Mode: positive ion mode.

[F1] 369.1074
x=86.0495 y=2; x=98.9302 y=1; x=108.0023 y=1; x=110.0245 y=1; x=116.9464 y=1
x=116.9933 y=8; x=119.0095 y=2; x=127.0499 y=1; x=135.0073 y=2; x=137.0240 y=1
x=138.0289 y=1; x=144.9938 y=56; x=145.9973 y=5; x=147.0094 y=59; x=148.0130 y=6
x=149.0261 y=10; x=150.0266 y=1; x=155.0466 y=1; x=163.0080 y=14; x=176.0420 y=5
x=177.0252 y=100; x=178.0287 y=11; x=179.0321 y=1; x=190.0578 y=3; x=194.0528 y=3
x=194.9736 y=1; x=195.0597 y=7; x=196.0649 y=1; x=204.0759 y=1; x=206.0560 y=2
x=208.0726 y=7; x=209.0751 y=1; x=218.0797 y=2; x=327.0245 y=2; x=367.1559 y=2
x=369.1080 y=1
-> Formula candidates: C17H16F3N2O4+, score 0.19. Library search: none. Elutes at 2.1 min.

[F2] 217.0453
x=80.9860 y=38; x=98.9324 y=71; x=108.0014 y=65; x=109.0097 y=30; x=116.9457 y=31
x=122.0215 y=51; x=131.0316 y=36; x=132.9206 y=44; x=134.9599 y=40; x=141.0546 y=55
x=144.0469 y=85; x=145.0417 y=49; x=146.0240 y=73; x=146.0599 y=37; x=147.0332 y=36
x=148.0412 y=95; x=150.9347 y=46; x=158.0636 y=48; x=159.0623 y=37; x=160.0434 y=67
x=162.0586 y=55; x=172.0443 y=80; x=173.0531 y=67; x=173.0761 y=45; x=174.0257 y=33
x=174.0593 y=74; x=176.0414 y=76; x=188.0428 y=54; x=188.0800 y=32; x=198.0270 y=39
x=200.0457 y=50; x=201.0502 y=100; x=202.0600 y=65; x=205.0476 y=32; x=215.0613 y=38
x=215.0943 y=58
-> Reads as inorganic or metal-containing ion. A better scan would help confirm this. Elutes at 2.2 min.

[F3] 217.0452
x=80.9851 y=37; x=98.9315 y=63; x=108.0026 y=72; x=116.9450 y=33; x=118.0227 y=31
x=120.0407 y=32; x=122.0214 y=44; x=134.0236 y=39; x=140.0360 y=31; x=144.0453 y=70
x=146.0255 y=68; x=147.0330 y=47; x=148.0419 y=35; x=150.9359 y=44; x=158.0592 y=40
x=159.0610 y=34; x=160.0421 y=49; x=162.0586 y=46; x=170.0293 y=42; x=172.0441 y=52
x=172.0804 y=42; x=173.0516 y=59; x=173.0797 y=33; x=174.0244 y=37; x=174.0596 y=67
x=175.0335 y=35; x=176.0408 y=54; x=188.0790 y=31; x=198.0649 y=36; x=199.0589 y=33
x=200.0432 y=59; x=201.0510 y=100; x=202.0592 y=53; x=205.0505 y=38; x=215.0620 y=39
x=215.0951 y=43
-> Reads as inorganic or metal-containing ion. A better scan would help confirm this. Elutes at 2.2 min.

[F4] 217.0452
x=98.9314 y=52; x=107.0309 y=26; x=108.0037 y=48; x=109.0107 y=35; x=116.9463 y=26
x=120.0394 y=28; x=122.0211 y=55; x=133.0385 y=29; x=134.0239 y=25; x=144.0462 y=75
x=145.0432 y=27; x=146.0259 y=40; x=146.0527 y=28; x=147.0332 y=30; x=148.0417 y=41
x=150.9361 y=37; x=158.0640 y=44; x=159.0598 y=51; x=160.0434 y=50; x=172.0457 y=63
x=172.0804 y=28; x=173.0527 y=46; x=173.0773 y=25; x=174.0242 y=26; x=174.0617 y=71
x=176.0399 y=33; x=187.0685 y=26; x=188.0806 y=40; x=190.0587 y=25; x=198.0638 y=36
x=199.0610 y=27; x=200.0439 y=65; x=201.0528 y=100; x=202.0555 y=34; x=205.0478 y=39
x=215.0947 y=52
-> Reads as inorganic or metal-containing ion. A better scan would help confirm this. Elutes at 2.2 min.

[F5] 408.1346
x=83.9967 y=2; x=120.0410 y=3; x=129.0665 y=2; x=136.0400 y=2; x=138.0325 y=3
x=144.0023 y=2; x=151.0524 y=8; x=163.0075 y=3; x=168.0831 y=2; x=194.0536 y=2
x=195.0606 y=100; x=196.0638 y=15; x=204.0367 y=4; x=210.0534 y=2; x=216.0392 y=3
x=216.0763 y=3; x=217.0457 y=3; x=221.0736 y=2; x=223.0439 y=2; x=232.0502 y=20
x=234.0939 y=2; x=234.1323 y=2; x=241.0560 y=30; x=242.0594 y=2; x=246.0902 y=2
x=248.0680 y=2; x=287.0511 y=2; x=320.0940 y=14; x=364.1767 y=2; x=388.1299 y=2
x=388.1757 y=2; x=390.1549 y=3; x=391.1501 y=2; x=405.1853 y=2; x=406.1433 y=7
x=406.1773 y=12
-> No confident formula. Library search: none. Elutes at 2.3 min.

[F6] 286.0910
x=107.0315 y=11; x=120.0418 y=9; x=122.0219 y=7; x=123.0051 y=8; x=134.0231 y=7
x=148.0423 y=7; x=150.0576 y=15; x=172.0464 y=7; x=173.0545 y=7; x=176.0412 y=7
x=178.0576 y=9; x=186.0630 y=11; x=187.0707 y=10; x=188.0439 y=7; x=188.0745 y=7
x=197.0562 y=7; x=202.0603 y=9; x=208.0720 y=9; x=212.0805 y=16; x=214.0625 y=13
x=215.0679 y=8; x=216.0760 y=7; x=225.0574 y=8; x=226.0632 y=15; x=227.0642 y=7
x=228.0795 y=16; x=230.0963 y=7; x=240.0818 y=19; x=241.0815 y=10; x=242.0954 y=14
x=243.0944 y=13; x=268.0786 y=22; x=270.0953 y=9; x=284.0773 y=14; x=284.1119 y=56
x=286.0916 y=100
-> Neutral losses: H2O to 268.0786. No confident formula. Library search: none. Elutes at 2.4 min.

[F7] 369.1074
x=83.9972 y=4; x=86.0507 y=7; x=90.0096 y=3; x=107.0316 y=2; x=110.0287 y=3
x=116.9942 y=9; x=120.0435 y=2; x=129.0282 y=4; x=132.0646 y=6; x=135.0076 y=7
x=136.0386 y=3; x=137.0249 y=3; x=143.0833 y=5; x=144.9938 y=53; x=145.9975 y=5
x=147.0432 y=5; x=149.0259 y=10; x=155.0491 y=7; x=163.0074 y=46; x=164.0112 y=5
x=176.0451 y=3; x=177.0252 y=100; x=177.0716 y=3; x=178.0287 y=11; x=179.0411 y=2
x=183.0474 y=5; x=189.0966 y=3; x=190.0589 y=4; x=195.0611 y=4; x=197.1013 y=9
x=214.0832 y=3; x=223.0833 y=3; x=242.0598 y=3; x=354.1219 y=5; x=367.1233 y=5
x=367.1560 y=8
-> By mass alone: 132.0646 C5H10NO3+. Formula candidates: C17H16F3N2O4+, score 0.15. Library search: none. Elutes at 2.5 min.

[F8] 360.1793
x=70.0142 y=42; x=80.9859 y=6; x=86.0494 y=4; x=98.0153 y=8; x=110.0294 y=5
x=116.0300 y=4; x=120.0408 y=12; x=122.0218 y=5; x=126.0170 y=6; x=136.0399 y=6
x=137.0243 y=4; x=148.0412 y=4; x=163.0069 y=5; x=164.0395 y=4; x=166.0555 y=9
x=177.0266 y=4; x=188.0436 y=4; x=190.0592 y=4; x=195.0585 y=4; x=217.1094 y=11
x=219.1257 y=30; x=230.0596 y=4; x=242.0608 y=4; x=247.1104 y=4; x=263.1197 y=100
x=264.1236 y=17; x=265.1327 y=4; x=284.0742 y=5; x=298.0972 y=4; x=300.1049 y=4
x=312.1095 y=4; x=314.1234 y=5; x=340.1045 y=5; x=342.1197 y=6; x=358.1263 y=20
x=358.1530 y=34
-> Likely calcium adduct ion: CaC12H31N3O5Na+. Elutes at 2.6 min.

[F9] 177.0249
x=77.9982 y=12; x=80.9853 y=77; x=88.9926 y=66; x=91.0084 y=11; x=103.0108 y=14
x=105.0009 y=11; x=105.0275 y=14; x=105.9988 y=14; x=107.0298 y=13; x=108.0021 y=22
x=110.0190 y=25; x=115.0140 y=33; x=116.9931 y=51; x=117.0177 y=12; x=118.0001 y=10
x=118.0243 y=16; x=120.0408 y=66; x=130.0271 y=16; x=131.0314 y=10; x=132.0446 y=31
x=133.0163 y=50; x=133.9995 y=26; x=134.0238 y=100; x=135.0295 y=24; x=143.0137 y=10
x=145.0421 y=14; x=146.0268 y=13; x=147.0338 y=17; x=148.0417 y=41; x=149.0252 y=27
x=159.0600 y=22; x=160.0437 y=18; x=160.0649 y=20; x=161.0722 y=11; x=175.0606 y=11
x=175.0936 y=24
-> Likely calcium adduct ion: CaC5H12NOCl+. Elutes at 2.6 min.

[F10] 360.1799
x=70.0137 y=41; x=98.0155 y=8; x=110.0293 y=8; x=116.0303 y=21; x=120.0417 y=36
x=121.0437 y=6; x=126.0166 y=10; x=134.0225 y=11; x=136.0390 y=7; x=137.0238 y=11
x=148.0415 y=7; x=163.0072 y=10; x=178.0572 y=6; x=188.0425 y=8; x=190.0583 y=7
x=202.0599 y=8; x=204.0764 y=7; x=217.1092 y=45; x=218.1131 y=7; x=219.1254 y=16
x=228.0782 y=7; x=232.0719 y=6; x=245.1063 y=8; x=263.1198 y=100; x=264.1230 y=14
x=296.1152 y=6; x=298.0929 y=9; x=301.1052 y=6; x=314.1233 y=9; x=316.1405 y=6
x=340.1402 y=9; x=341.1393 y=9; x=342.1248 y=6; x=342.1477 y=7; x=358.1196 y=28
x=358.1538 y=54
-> Likely calcium adduct ion: CaC12H31N3O5Na+. Elutes at 2.6 min.

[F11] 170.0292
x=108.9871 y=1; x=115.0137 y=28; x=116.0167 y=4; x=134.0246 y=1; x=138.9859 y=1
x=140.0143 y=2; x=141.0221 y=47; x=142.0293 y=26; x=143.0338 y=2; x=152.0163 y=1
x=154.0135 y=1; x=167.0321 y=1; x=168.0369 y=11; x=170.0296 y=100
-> Likely calcium adduct ion: CaC9H8N+. Elutes at 2.6 min.

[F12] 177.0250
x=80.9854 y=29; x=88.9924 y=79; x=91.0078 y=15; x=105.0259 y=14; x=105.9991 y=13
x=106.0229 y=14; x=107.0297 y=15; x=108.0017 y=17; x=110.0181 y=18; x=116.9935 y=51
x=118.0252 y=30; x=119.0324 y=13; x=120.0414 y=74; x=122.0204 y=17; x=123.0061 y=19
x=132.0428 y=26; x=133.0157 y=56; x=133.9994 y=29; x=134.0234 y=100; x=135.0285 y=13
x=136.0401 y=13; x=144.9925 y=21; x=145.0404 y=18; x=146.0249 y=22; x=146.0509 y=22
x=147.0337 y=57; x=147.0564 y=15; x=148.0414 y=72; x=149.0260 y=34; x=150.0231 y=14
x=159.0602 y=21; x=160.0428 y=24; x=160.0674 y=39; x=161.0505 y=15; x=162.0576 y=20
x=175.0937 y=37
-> Likely calcium adduct ion: CaC5H12NOCl+. Elutes at 2.6 min.

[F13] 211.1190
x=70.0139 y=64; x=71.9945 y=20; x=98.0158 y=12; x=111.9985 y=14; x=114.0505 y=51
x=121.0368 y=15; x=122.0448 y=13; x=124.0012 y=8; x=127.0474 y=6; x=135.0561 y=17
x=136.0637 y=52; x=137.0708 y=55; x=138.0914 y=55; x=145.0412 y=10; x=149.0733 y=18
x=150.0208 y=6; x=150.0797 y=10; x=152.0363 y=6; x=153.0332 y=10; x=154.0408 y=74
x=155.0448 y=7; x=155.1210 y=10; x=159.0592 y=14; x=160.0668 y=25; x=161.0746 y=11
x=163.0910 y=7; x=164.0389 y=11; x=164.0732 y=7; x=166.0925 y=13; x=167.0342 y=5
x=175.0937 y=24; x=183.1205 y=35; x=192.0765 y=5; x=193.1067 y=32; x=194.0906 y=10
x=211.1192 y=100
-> Neutral losses: NH3 to 194.0906, H2O to 193.1067. No confident formula. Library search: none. Elutes at 2.7 min.

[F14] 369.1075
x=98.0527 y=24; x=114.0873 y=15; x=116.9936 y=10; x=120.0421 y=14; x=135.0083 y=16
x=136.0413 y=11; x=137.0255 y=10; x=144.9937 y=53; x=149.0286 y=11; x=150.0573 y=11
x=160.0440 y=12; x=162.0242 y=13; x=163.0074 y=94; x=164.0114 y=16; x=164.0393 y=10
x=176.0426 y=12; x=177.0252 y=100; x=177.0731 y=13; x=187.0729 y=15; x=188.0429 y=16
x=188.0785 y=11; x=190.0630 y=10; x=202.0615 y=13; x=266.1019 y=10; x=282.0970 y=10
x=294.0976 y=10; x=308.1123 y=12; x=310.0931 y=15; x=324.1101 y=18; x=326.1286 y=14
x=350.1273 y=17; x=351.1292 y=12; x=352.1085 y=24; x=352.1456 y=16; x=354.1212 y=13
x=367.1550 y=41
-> Formula candidates: C17H16F3N2O4+, score 0.08. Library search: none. Elutes at 2.7 min.

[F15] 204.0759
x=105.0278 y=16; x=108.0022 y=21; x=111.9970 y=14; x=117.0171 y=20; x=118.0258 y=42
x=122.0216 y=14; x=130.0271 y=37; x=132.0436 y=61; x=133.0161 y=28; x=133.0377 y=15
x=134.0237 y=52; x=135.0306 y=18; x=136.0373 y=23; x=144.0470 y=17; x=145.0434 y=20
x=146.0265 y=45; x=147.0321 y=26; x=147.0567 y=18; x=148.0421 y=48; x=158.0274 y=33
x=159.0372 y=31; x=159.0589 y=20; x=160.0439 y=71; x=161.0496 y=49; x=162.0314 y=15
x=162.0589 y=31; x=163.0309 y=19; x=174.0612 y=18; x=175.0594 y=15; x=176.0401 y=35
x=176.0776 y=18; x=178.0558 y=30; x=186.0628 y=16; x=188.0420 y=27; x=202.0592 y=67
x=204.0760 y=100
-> Likely calcium adduct ion: CaC7H18NOS+. Elutes at 3.2 min.

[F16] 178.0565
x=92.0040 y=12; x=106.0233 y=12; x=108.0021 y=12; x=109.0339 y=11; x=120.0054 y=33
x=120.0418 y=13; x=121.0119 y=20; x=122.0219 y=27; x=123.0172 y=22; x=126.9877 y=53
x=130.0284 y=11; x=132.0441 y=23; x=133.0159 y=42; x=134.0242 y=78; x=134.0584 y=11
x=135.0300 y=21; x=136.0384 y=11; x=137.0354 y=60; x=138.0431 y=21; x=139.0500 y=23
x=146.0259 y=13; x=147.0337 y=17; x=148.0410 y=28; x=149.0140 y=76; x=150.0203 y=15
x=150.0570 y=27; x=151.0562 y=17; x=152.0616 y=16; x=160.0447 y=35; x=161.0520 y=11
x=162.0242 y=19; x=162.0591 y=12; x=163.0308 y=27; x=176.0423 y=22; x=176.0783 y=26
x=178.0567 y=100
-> Neutral losses: H2O to 160.0447. By mass alone: 139.0500 C6H7N2O2+. No confident formula. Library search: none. Elutes at 3.2 min.

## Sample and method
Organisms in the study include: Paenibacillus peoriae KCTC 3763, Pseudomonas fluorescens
Acquired on: impact HD
Preparation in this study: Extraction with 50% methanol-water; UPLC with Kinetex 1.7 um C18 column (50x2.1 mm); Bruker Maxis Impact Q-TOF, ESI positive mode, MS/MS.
Study design: Bacterial strains (Paenibacillus peoriae, Pseudomonas fluorescens and an unknown Paenibacillus) were grown on ground coffee and sampled over a time course of 0 to 7 days. Coffee without inoculum serves as a matrix control.
Material: ground coffee culture extract
Extract: 50% methanol in water
Time: day 1
Title: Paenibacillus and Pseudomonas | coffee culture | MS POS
Tags: Coffee, Microbial culture
